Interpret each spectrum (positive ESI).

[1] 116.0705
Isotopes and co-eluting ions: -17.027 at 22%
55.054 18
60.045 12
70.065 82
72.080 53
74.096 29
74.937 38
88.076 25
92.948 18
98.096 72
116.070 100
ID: Ion formula probably C5H10NO2+. Possibly formed in the source. Confidence 0.85. Eluted at 12.2 min. Collision energy 40.
Assigned peaks: 55.054: C4H7+ loss of CH3NO2; 60.045: C2H6NO+ loss of C3H4O; 70.065: C4H8N+ loss of CH2O2; 72.080: C4H10N+ loss of CO2; 88.076: C4H10NO+ loss of CO; 116.070: C5H10NO2+ (precursor)

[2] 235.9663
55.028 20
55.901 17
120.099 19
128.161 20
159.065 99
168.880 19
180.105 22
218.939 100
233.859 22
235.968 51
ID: Losses from the precursor: NH3 to 218.939. The spectrum may be mixed. Eluted at 12.3 min. Collision energy 40.

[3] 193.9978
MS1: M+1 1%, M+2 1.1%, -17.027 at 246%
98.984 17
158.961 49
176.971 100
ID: Likely Medronic acid, O=P(O)(O)CP(=O)(O)O (CH6O6P2, [M+NH4]+). Likely class: Organic phosphonic acids and derivatives. Confidence 0.80. Eluted at 11.8 min. Collision energy 40.
Assigned peaks: 158.961: CH5O5P2+ loss of H2O + NH3; 176.971: CH7O6P2+ loss of NH3
Possible structures for CH6O6P2 [M+NH4]+ (probability): Medronic acid, O=P(O)(O)CP(=O)(O)O 80%; none of these 20%

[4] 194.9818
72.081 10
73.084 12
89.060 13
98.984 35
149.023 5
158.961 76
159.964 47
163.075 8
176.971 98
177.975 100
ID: The ion is CH9O7P2+. Another ion of the same compound would help confirm this. Confidence 0.96. The spectrum may be mixed. Eluted at 12.5 min. Collision energy 40.
Assigned peaks: 98.984: H4O4P+ loss of CH5O3P; 158.961: CH5O5P2+ loss of 2 H2O; 176.971: CH7O6P2+ loss of H2O

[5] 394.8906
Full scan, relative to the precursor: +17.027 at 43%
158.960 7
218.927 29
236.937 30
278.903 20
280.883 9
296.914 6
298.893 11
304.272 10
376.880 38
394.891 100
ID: Likely inorganic or metal-containing ion. Confidence 0.80. Eluted at 11.9 min. Collision energy 40.

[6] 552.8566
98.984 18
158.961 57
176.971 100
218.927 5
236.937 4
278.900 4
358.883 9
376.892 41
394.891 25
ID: Likely inorganic or metal-containing ion. Confidence 0.80. The spectrum may be mixed. Eluted at 12.6 min. Collision energy 40.

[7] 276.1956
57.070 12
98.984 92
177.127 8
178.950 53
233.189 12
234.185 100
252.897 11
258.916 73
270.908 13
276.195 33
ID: The ion is C17H26NO2+. Some main peaks are unassigned, so the spectrum may be mixed. The spectrum may be mixed. Eluted at 11.9 min. Collision energy 40.

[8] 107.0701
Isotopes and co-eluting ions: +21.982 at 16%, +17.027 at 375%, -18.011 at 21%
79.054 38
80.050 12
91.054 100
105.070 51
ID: The ion is C4H11O3+. This scan alone may not settle the call. Some main peaks are unassigned, so the spectrum may be mixed. Eluted at 12.1 min. Collision energy 40.

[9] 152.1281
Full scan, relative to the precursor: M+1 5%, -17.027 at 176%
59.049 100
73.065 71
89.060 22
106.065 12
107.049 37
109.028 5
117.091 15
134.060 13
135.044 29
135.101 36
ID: Tentatively 2-(2-Ethoxyethoxy)ethanol, CCOCCOCCO (C6H14O3, [M+NH4]+). Likely class: Organooxygen compounds. Confidence 0.67. Eluted at 12.4 min. Collision energy 40.
Assigned peaks: 59.049: C3H7O+ loss of C3H11NO2; 73.065: C4H9O+ loss of C2H9NO2; 89.060: C4H9O2+ loss of C2H9NO; 117.091: C6H13O2+ loss of H2O + NH3; 135.101: C6H15O3+ loss of NH3
Possible structures for C6H14O3 [M+NH4]+ (probability): 2-(2-Ethoxyethoxy)ethanol, CCOCCOCCO 67%; none of these 33%

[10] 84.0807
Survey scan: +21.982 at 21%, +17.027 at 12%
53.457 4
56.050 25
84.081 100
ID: The ion is C5H10N+. Possibly formed in the source. Confidence 0.98. Eluted at 12.2 min. Collision energy 40.
Assigned peaks: 56.050: C3H6N+ loss of C2H4; 84.081: C5H10N+ (precursor)

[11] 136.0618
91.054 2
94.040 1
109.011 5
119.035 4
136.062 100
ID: The ion is C5H6N5+. The spectrum may be mixed. Eluted at 11.9 min. Collision energy 40.

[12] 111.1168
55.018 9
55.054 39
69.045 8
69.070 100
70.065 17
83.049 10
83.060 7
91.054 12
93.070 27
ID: Losses from the precursor: C3H6 to 69.070, C4H8 to 55.054. Fragments with one fitting formula: 69.070 C5H9+, 55.054 C4H7+. The spectrum may be mixed. Eluted at 12.5 min. Collision energy 40.

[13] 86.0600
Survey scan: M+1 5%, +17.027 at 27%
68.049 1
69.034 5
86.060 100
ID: Tentatively 2-Pyrrolidinone, OC1=NCCC1 or a related isomer (C4H7NO, [M+H]+). Confidence 0.67. Eluted at 12.5 min. Collision energy 40.
Assigned peaks: 68.049: C4H6N+ loss of H2O; 69.034: C4H5O+ loss of NH3; 86.060: C4H8NO+ (precursor)
Possible structures (probability): 2-Pyrrolidinone, OC1=NCCC1 as [M+H]+ 33%; gamma-Aminobutyric acid, NCCCC(=O)O as [M+H-H2O]+ 5%; none of these 62%

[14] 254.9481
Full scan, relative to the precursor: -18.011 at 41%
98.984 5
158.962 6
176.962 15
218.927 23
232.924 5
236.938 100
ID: Likely inorganic or metal-containing ion. Confidence 0.80. Eluted at 12.4 min. Collision energy 40.

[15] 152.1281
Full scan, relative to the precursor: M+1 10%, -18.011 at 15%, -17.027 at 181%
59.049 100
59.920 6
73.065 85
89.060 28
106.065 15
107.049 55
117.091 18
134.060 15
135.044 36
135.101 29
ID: Tentatively 2-(2-Ethoxyethoxy)ethanol, CCOCCOCCO (C6H14O3, [M+NH4]+). Likely class: Organooxygen compounds. Confidence 0.67. Eluted at 11.9 min. Collision energy 40.
Assigned peaks: 59.049: C3H7O+ loss of C3H11NO2; 73.065: C4H9O+ loss of C2H9NO2; 89.060: C4H9O2+ loss of C2H9NO; 117.091: C6H13O2+ loss of H2O + NH3; 135.101: C6H15O3+ loss of NH3
Possible structures for C6H14O3 [M+NH4]+ (probability): 2-(2-Ethoxyethoxy)ethanol, CCOCCOCCO 67%; none of these 33%

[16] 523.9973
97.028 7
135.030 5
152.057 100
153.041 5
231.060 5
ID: Likely Guanosine triphosphate, Nc1nc2c(ncn2C2OC(COP(=O)(O)OP(=O)(O)OP(=O)(O)O)C(O)C2O)c(=O)[nH]1 (C10H16N5O14P3, [M+H]+). Likely class: Purine nucleotides. Confidence 0.71. Eluted at 11.9 min. Collision energy 40.
Assigned peaks: 97.028: C5H5O2+; 135.030: C5H3N4O+; 152.057: C5H6N5O+ protonated guanine; 153.041: C5H5N4O2+
Possible structures for C10H16N5O14P3 [M+H]+ (probability): Guanosine triphosphate, Nc1nc2c(ncn2C2OC(COP(=O)(O)OP(=O)(O)OP(=O)(O)O)C(O)C2O)c(=O)[nH]1 71%; none of these 29%

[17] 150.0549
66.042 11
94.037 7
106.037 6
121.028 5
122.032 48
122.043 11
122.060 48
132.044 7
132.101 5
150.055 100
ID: The ion is C8H8NO2+. The spectrum may be mixed. Eluted at 12.2 min. Collision energy 40.

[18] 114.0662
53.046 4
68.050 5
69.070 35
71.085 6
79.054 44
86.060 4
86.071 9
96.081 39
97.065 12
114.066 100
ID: The ion is C4H8N3O+. Another ion of the same compound would help confirm this. The spectrum may be mixed. Eluted at 12.5 min. Collision energy 40.

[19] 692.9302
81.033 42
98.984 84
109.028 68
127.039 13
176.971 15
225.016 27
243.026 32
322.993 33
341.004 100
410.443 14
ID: Fragments with one fitting formula: 127.039 C6H7O3+, 109.028 C6H5O2+, 81.033 C5H5O+. Eluted at 12.0 min. Collision energy 40.

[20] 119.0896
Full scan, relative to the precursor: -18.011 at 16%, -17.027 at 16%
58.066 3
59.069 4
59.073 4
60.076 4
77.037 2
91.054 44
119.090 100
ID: No confident match or formula. Eluted at 12.5 min. Collision energy 40.

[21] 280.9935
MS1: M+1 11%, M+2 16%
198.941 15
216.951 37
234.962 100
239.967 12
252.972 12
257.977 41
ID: Likely inorganic or metal-containing ion. Confidence 0.80. Eluted at 12.1 min. Collision energy 40.

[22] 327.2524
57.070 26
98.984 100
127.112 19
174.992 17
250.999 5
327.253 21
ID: Ion formula probably C19H35O4+. This spectrum alone may not be enough to confirm it. Some main peaks are unassigned, so the spectrum may be mixed. The spectrum may be mixed. Eluted at 11.8 min. Collision energy 40.

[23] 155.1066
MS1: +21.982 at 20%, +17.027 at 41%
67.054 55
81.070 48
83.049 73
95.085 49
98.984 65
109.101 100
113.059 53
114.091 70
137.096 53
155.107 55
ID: C9H15O2+; most likely C9H14O2 as [M+H]+. No structure assigned. Confidence 0.89. Eluted at 12.4 min. Collision energy 40.
Assigned peaks: 67.054: C5H7+ loss of C4H8O2; 81.070: C6H9+ loss of C3H6O2; 83.049: C5H7O+ loss of C4H8O; 95.085: C7H11+ loss of C2H4O2; 109.101: C8H13+ loss of CH2O2; 113.059: C6H9O2+ loss of C3H6; 137.096: C9H13O+ loss of H2O; 155.107: C9H15O2+ (precursor)

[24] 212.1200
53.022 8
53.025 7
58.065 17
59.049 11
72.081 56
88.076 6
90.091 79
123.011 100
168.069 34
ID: Fragments with one fitting formula: 72.081 C4H10N+, 58.065 C3H8N+. The spectrum may be mixed. Eluted at 12.6 min. Collision energy 40.

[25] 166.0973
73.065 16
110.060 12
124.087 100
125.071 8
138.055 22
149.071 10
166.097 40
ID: C8H12N3O+; most likely C8H11N3O as [M+H]+. No structure assigned. Confidence 0.88. The spectrum may be mixed. Eluted at 12.0 min. Collision energy 40.
Assigned peaks: 73.065: C4H9O+ loss of C4H3N3; 110.060: C6H8NO+ loss of C2H4N2; 124.087: C6H10N3+ loss of C2H2O; 125.071: C6H9N2O+ loss of C2H3N; 149.071: C8H9N2O+ loss of NH3; 166.097: C8H12N3O+ (precursor)
Possible structures for C8H11N3O [M+H]+ (probability): CC(=O)Nc1nc(N)ccc1C (in silico) 5%; CC(=O)Nc1cc(C)cc(N)n1 (in silico) 4%; CC(=O)Nc1ccc(C)c(N)n1 (in silico) 4%; none of these 87%

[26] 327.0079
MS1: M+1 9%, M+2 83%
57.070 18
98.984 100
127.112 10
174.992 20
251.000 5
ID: Ion formula probably C9H19Cl3O4P+. Likely class: Organic phosphoric acids and derivatives. Confidence 0.88. Eluted at 12.5 min. Collision energy 40.
Assigned peaks: 57.070: C4H9+; 127.112: C8H15O+
Possible structures for C9H18Cl3O4P [M+H]+ (probability): Tris(1-chloro-2-propyl)phosphate, CC(CCl)OP(=O)(OC(C)CCl)OC(C)CCl 30%; Tris(2-chloropropyl) phosphate, CC(Cl)COP(=O)(OCC(C)Cl)OCC(C)Cl 4%; none of these 66%

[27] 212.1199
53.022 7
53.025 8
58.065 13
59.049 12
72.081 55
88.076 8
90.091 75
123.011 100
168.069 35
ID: Fragments with one fitting formula: 72.081 C4H10N+, 58.065 C3H8N+. The spectrum may be mixed. Eluted at 11.9 min. Collision energy 40.

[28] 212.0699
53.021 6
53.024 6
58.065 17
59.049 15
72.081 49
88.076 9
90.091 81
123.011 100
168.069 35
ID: Candidate ion formulas, none certain: C5H14N3O4S+, score 0.10. Fragments with one fitting formula: 90.091 C4H12NO+, 88.076 C4H10NO+, 72.081 C4H10N+, 59.049 C3H7O+, 58.065 C3H8N+. The spectrum may be mixed. Eluted at 12.1 min. Collision energy 40.

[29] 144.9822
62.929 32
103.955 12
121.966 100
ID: Likely inorganic or metal-containing ion. Confidence 0.80. Eluted at 11.8 min. Collision energy 40.

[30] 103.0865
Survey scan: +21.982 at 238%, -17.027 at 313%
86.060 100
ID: The ion is C4H11N2O+. Another ion of the same compound would help confirm this. Confidence 0.98. Eluted at 12.3 min. Collision energy 40.
Assigned peaks: 86.060: C4H8NO+ loss of NH3

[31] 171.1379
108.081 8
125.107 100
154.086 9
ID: Ion formula probably C10H19O2+. The spectrum may be mixed. Eluted at 12.0 min. Collision energy 40.

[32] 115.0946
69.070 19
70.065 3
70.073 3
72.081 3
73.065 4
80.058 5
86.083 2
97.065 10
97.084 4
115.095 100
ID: C6H12NO+; most likely C6H11NO as [M+H]+. No structure assigned. The selected precursor is its M+1 isotope peak. Confidence 0.80. The spectrum may be mixed. Eluted at 12.1 min. Collision energy 40.

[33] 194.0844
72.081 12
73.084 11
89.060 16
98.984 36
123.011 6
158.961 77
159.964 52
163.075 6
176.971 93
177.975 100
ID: The ion is C7H16NO3S+. Another ion of the same compound would help confirm this. Some main peaks are unassigned, so the spectrum may be mixed. The spectrum may be mixed. Eluted at 12.1 min. Collision energy 40.

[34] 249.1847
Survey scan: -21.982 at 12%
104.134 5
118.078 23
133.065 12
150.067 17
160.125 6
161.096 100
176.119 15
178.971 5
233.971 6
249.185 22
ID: C16H25O2+; most likely C16H24O2 as [M+H]+. No structure assigned. Confidence 0.75. Eluted at 12.5 min. Collision energy 40.
Assigned peaks: 118.078: C9H10+•; 133.065: C9H9O+; 150.067: C9H10O2+•; 161.096: C11H13O+ loss of C5H12O; 176.119: C12H16O+•; 249.185: C16H25O2+ (precursor)

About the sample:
Acquired on: Thermo Q Exactive HF-X Orbitrap
Study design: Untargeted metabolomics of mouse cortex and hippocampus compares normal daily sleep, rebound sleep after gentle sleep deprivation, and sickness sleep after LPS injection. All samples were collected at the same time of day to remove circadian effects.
Method: data-dependent MS/MS, positive mode
Run type: pooled QC
Sample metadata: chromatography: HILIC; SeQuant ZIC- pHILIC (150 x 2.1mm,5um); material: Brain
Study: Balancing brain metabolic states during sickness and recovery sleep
